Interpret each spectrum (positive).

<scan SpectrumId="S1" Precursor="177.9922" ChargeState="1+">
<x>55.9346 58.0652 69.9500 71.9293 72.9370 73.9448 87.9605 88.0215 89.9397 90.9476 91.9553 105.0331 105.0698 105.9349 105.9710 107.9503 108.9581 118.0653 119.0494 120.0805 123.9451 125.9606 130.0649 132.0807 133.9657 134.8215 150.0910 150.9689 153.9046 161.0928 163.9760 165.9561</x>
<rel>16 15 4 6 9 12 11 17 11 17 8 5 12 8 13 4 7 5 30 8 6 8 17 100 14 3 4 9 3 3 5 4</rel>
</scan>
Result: Reads as inorganic or metal-containing ion. This scan alone may not settle the call. (p = 0.78). Retention time: 227 s.

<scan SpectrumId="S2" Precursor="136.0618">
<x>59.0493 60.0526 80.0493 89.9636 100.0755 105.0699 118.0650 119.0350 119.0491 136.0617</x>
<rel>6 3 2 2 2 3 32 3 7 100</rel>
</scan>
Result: Tentative composition C5H6N5+. Retention time: 227 s.

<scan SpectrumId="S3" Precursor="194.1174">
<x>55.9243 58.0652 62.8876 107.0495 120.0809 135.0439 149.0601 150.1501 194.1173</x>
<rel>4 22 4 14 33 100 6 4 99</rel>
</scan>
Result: Tentatively (4-carboxyphenyl)methyl-trimethylazanium, C[N+](C)(C)Cc1ccc(C(=O)O)cc1 (C11H16NO2, [M]+). (p = 0.55). Retention time: 228 s.
Annotated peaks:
194.1173 = C11H16NO2+ (precursor)
149.0601 = C9H9O2+ (C2H7N lost)
135.0439 = C8H7O2+ (C3H9N lost)
120.0809 = C8H10N+ (C3H6O2 lost)
107.0495 = C7H7O+ (C4H9NO lost)
58.0652 = C3H8N+ (C8H8O2 lost)
Candidates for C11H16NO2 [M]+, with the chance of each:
(4-carboxyphenyl)methyl-trimethylazanium, C[N+](C)(C)Cc1ccc(C(=O)O)cc1, p=55%
(3-carboxyphenyl)methyl-trimethylazanium, C[N+](C)(C)Cc1cccc(C(=O)O)c1, p=6%
none of these, p=39%

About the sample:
Mass spectrometer: Q Exactive
Run type: blank
Study: BAAT knockout mouse metabolome
Tags: Mouse, bile acid, BAAT
Repository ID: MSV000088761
